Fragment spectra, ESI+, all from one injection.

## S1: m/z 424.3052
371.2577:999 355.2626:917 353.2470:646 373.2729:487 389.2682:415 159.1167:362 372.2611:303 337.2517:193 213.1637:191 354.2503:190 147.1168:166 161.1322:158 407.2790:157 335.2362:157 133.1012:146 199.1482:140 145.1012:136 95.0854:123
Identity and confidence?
[M+NH4]+ of C24H38O5; a weak lead is 3-alpha-7-beta-12-keto, CC(CCC(=O)O)C1CCC2C3C(O)CC4CC(O)CCC4(C)C3CC(=O)C12C or something close to it. Likely class: Steroids and steroid derivatives. Confidence 0.64. It comes off at 245 s.
Possible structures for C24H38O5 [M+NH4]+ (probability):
  42% 3-alpha-7-beta-12-keto, CC(CCC(=O)O)C1CCC2C3C(O)CC4CC(O)CCC4(C)C3CC(=O)C12C
  11% 6alpha,7alpha-Dihydroxy-3-oxo-5beta-cholan-24-oic Acid, CC(CCC(=O)O)C1CCC2C3C(O)C(O)C4CC(=O)CCC4(C)C3CCC12C
  5% 6beta,12alpha-Dihydroxy-3-oxo-5beta-cholan-24-oic Acid, CC(CCC(=O)O)C1CCC2C3CC(O)C4CC(=O)CCC4(C)C3CC(O)C12C
  4% CC(CCC(=O)O)C1CCC2C3CCC4CC(O)CC(=O)C4(C)C3CC(O)C12C
  3% CC(CCC(=O)O)C1CCC2C3OC(=O)CC4CC(O)CCC4(C)C3CCC12C
  35% not listed
Annotated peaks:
  407.2790 C24H39O5+
  389.2682 C24H37O4+
  371.2577 C24H35O3+
  353.2470 C24H33O2+
  335.2362 C24H31O+
  213.1637 C16H21+
  199.1482 C15H19+
  161.1322 C12H17+
  159.1167 C12H15+
  147.1168 C11H15+
  145.1012 C11H13+
  133.1012 C10H13+
  95.0854 C7H11+

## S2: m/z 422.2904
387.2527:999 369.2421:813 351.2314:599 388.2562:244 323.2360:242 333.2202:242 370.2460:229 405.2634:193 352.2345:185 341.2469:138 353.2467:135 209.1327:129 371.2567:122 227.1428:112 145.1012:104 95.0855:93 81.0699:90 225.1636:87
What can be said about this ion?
[M+NH4]+ of C24H36O5; a weak lead is 3a-7,12-diketo-cholanic-acid, CC(CCC(=O)O)C1CCC2C3C(=O)CC4CC(O)CCC4(C)C3CC(=O)C12C or something close to it. Likely class: Steroids and steroid derivatives. Confidence 0.66. It comes off at 235 s.
Possible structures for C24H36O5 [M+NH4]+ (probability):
  34% 3a-7,12-diketo-cholanic-acid, CC(CCC(=O)O)C1CCC2C3C(=O)CC4CC(O)CCC4(C)C3CC(=O)C12C
  5% 3alpha-Hydroxy-1,7-dioxo-5beta-cholan-24-oic Acid, CC(CCC(=O)O)C1CCC2C3C(=O)CC4CC(O)CC(=O)C4(C)C3CCC12C
  3% CC(CCC(=O)O)C1CCC2C3CC(=O)C4CC(=O)CCC4(C)C3CC(O)C12C
  58% not listed
Annotated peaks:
  405.2634 C24H37O5+
  387.2527 C24H35O4+
  369.2421 C24H33O3+
  351.2314 C24H31O2+
  341.2469 C23H33O2+
  333.2202 C24H29O+
  323.2360 C23H31O+
  227.1428 C16H19O+
  225.1636 C17H21+
  209.1327 C16H17+
  145.1012 C11H13+
  95.0855 C7H11+
  81.0699 C6H9+

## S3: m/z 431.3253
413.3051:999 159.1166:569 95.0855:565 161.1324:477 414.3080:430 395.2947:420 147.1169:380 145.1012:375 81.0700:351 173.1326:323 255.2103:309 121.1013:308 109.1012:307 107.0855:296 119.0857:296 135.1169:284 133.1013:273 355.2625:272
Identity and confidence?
Ion formula probably C26H43N2O3+. Another ion of the same compound would help confirm this. Confidence 0.78. It comes off at 242 s.
Annotated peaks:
  355.2625 C24H35O2+
  255.2103 C19H27+
  173.1326 C13H17+
  161.1324 C12H17+
  159.1166 C12H15+
  147.1169 C11H15+
  145.1012 C11H13+
  135.1169 C10H15+
  133.1013 C10H13+
  121.1013 C9H13+
  119.0857 C9H11+
  109.1012 C8H13+
  107.0855 C8H11+
  95.0855 C7H11+
  81.0700 C6H9+

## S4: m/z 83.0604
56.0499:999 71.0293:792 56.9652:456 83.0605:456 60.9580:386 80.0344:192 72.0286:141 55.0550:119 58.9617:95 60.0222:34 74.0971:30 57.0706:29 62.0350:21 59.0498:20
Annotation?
Composition C4H7N2+; not identified further. This scan alone may not settle the call. Some main peaks are unassigned, so the spectrum may be mixed. It comes off at 234 s.

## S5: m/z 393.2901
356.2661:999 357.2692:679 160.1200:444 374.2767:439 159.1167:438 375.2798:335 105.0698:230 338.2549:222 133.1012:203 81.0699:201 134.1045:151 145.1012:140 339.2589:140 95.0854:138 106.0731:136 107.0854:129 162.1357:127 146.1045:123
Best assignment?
Losses from the precursor: H2O to 375.2798, 2 H2O to 357.2692, 3 H2O to 339.2589. By mass alone: 159.1167 C12H15+, 145.1012 C11H13+, 133.1012 C10H13+, 107.0854 C8H11+, 105.0698 C8H9+, 95.0854 C7H11+, 81.0699 C6H9+. It comes off at 245 s.

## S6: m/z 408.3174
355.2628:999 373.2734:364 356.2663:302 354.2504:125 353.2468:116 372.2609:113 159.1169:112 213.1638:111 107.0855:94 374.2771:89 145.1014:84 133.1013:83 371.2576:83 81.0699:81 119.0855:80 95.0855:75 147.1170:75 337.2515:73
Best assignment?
By mass alone: 159.1169 C12H15+, 147.1170 C11H15+, 145.1014 C11H13+, 133.1013 C10H13+, 119.0855 C9H11+, 107.0855 C8H11+, 95.0855 C7H11+, 81.0699 C6H9+. It comes off at 231 s.

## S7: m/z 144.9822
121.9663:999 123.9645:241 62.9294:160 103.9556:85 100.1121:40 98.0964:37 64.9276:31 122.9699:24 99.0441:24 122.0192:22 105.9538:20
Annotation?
Reads as inorganic or metal-containing ion. Confidence 0.80. It comes off at 246 s.

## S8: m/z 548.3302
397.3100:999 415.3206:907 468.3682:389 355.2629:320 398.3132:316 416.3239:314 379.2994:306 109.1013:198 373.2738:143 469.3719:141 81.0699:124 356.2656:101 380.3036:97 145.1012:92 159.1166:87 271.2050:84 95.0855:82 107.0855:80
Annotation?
Ion formula probably C27H50NO8S+. It comes off at 226 s.

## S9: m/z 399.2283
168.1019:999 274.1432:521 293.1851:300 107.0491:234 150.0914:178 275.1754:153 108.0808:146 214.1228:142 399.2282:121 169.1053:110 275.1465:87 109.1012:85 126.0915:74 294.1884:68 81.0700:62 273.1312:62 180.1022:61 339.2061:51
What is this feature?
C23H31N2O4+; most likely C23H30N2O4 as [M+H]+. No structure assigned. Confidence 0.82. It comes off at 241 s.
Annotated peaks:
  399.2282 C23H31N2O4+ (precursor)
  339.2061 C21H27N2O2+
  293.1851 C16H25N2O3+
  275.1754 C16H23N2O2+
  274.1432 C16H20NO3+
  214.1228 C14H16NO+
  180.1022 C10H14NO2+
  168.1019 C9H14NO2+
  150.0914 C9H12NO+
  126.0915 C7H12NO+
  109.1012 C8H13+
  108.0808 C7H10N+
  107.0491 C7H7O+
  81.0700 C6H9+

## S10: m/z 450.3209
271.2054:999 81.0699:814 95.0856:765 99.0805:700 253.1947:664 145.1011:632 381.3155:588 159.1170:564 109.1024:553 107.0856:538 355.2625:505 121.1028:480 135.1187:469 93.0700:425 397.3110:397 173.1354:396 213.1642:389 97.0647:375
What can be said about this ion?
Composition C26H44NO5+; not identified further. It comes off at 232 s.

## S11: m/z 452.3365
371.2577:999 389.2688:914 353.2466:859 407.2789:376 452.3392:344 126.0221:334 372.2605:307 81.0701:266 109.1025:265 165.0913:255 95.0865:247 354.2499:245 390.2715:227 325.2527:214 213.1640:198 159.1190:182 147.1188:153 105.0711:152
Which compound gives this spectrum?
Ion formula probably C26H46NO5+. Confidence 0.77. It comes off at 243 s.
Annotated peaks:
  452.3392 C26H46NO5+ (precursor)
  407.2789 C24H39O5+
  389.2688 C24H37O4+
  371.2577 C24H35O3+
  353.2466 C24H33O2+
  325.2527 C23H33O+
  213.1640 C16H21+
  165.0913 C10H13O2+
  105.0711 C8H9+
  95.0865 C7H11+
  81.0701 C6H9+

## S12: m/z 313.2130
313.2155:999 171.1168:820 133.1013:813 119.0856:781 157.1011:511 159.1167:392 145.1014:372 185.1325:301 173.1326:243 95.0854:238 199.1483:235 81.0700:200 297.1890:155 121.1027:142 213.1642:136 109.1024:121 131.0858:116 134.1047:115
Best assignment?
Ion formula probably C21H29O2+. Confidence 0.80. It comes off at 239 s.
Annotated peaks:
  313.2155 C21H29O2+ (precursor)
  213.1642 C16H21+
  199.1483 C15H19+
  185.1325 C14H17+
  173.1326 C13H17+
  171.1168 C13H15+
  159.1167 C12H15+
  157.1011 C12H13+
  145.1014 C11H13+
  133.1013 C10H13+
  131.0858 C10H11+
  119.0856 C9H11+
  109.1024 C8H13+
  95.0854 C7H11+
  81.0700 C6H9+

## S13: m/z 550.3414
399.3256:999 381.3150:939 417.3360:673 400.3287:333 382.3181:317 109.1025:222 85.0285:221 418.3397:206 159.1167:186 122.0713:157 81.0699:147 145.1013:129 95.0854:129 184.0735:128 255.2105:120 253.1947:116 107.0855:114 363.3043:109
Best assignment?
C27H52NO8S+; most likely C27H48O8S as [M+NH4]+. No structure assigned. It comes off at 235 s.

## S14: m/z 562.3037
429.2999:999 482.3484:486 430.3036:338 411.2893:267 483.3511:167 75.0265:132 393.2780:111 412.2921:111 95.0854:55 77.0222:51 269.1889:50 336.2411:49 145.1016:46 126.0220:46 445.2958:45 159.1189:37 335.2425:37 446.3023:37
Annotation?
Ion formula probably C27H48NO9S+. This scan alone may not settle the call. It comes off at 230 s.

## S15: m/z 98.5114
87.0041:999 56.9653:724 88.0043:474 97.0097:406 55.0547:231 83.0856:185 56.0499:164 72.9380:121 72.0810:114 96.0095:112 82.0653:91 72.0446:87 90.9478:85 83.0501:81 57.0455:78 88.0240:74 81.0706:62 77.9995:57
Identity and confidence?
No annotation. It comes off at 241 s.

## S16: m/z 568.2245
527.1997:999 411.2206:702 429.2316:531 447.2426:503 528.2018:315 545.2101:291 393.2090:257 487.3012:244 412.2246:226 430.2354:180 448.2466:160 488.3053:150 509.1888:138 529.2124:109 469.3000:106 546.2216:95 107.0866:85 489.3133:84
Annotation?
By mass alone: 107.0866 C8H11+. It comes off at 229 s.

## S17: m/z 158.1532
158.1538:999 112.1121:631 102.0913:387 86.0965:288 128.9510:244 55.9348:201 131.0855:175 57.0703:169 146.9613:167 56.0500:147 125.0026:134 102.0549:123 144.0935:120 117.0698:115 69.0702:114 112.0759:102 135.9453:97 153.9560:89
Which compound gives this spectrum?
C9H20NO+; most likely C9H19NO as [M+H]+. No structure assigned. Confidence 0.77. It comes off at 245 s.
Annotated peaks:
  158.1538 C9H20NO+ (precursor)
  112.1121 C7H14N+
  102.0913 C5H12NO+
  86.0965 C5H12N+
  69.0702 C5H9+
  57.0703 C4H9+
  56.0500 C3H6N+

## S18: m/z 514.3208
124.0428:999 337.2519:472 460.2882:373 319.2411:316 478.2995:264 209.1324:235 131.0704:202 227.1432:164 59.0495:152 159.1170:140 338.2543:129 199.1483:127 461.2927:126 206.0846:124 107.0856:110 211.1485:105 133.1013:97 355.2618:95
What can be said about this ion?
[M+H]+ of C27H47NO6S; a weak lead is CC(CCC(=O)NCCS(C)(=O)=O)C1CCC2C3C(O)CC4CC(O)CCC4(C)C3CC(O)C12C or something close to it. Likely class: Steroids and steroid derivatives. Confidence 0.51. It comes off at 240 s.
Possible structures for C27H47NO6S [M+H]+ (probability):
  25% CC(CCC(=O)NCCS(C)(=O)=O)C1CCC2C3C(O)CC4CC(O)CCC4(C)C3CC(O)C12C
  6% CC(CCC(=O)NCCS(C)(=O)=O)C1CCC2C3C(O)C(O)C4CC(O)CCC4(C)C3CCC12C (in silico)
  69% not listed
Annotated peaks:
  478.2995 C27H44NO4S+
  460.2882 C27H42NO3S+
  355.2618 C24H35O2+
  337.2519 C24H33O+
  319.2411 C24H31+
  227.1432 C16H19O+
  211.1485 C16H19+
  209.1324 C16H17+
  206.0846 C8H16NO3S+
  199.1483 C15H19+
  159.1170 C12H15+
  133.1013 C10H13+
  131.0704 C6H11O3+
  124.0428 C3H10NO2S+
  107.0856 C8H11+
  59.0495 C3H7O+

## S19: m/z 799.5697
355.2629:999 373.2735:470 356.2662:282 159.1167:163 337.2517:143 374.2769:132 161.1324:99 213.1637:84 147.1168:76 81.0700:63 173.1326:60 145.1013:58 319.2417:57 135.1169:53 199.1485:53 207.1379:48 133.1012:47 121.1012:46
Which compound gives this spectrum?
Ion formula probably C48H79O9+. Another ion of the same compound would help confirm this. Confidence 0.56. It comes off at 238 s.
Annotated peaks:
  373.2735 C24H37O3+
  355.2629 C24H35O2+
  337.2517 C24H33O+
  319.2417 C24H31+
  213.1637 C16H21+
  207.1379 C13H19O2+
  199.1485 C15H19+
  173.1326 C13H17+
  161.1324 C12H17+
  159.1167 C12H15+
  147.1168 C11H15+
  145.1013 C11H13+
  135.1169 C10H15+
  133.1012 C10H13+
  121.1012 C9H13+
  81.0700 C6H9+

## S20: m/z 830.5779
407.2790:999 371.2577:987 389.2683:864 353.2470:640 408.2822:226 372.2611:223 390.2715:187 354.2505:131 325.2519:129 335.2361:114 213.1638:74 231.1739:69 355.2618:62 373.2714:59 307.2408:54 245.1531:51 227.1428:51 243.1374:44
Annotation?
Likely 3-Dehydrocholic acid, CC(CCC(=O)O)C1CCC2C3C(O)CC4CC(=O)CCC4(C)C3CC(O)C12C or a close isomer (C24H38O5, [2M+NH4]+). Likely class: Steroids and steroid derivatives. Another ion of the same compound would help confirm this. Confidence 0.77. It comes off at 245 s.
Annotated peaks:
  407.2790 C24H39O5+
  389.2683 C24H37O4+
  373.2714 C24H37O3+
  371.2577 C24H35O3+
  355.2618 C24H35O2+
  353.2470 C24H33O2+
  335.2361 C24H31O+
  325.2519 C23H33O+
  307.2408 C23H31+
  245.1531 C16H21O2+
  243.1374 C16H19O2+
  231.1739 C16H23O+
  227.1428 C16H19O+
  213.1638 C16H21+

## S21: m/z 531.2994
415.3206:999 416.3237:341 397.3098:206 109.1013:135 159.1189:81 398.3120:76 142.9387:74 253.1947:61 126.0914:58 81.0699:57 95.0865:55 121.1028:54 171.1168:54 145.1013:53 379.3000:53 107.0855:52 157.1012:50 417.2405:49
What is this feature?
Ion formula probably C27H47O8S+. Another ion of the same compound would help confirm this. It comes off at 228 s.

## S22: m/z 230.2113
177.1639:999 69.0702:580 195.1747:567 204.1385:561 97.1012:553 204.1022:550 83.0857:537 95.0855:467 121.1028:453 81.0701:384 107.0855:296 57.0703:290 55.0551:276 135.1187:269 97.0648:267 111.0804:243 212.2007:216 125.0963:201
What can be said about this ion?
C13H28NO2+; most likely C13H27NO2 as [M+H]+. No structure assigned. Likely class: Fatty Acyls. Confidence 0.80. It comes off at 234 s.
Possible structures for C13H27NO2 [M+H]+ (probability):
  7% NC(=O)CCCCCCCCCCCCO (in silico)
  5% 13-amino-tridecanoic acid, NCCCCCCCCCCCCC(=O)O
  5% 12-aminotridecanoic acid, CC(N)CCCCCCCCCCC(=O)O
  83% not listed
Annotated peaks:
  212.2007 C13H26NO+
  195.1747 C13H23O+
  177.1639 C13H21+
  125.0963 C8H13O+
  111.0804 C7H11O+
  107.0855 C8H11+
  97.1012 C7H13+
  97.0648 C6H9O+
  95.0855 C7H11+
  83.0857 C6H11+
  81.0701 C6H9+
  69.0702 C5H9+
  57.0703 C4H9+
  55.0551 C4H7+

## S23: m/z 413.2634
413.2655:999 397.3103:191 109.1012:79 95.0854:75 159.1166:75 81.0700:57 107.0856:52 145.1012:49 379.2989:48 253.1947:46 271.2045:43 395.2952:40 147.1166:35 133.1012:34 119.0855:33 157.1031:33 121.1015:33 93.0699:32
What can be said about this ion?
C24H38NaO4+; most likely C24H38O4 as [M+Na]+. No structure assigned. Likely class: Steroids and steroid derivatives. Confidence 0.84. It comes off at 228 s.
Possible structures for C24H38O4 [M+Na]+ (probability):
  18% Apocholic acid, CC(CCC(=O)O)C1CCC2=C3CCC4CC(O)CCC4(C)C3CC(O)C21C
  10% CC(CCC(=O)O)C1CCC2C3CC(=O)C4CC(O)CCC4(C)C3CCC12C
  8% 3a,7k-chenodeoxy-cholic-acid, CC(CCC(=O)O)C1CCC2C3C(=O)CC4CC(O)CCC4(C)C3CCC12C
  3% 3beta-Hydroxy-11-oxo-5beta-cholan-24-oic Acid, CC(CCC(=O)O)C1CCC2C3CCC4CC(O)CCC4(C)C3C(=O)CC12C
  61% not listed
Annotated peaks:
  413.2655 C24H38NaO4+ (precursor)
  159.1166 C12H15+
  147.1166 C11H15+
  145.1012 C11H13+
  133.1012 C10H13+
  121.1015 C9H13+
  119.0855 C9H11+
  109.1012 C8H13+
  107.0856 C8H11+
  95.0854 C7H11+
  93.0699 C7H9+
  81.0700 C6H9+

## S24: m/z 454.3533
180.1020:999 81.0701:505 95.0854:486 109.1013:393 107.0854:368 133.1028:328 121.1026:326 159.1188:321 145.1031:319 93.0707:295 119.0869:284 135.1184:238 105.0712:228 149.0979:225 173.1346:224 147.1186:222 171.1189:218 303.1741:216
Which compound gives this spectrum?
Ion formula probably C26H48NO5+. This scan alone may not settle the call. It comes off at 237 s.

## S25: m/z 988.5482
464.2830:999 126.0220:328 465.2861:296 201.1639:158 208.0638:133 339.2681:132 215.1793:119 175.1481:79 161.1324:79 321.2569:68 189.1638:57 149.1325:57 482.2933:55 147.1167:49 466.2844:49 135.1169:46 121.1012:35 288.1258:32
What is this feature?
By mass alone: 161.1324 C12H17+, 149.1325 C11H17+. It comes off at 238 s.

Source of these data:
Organism or sample type: Mus musculus
Acquired on: Q-Exactive
Preparation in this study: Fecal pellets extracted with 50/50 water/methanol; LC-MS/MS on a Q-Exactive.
Sample metadata: dose: 4 weeks; material: feces; setting: On counter; treatment: room air control; medium: high-fat diet; cage: 11; latitude and longitude as deposited: 32.84 N, 117.26 W; time: collection 7; genotype: LDLR knockout; extract: 50/50 water/methanol
Study: Mouse Fecal Metabolites
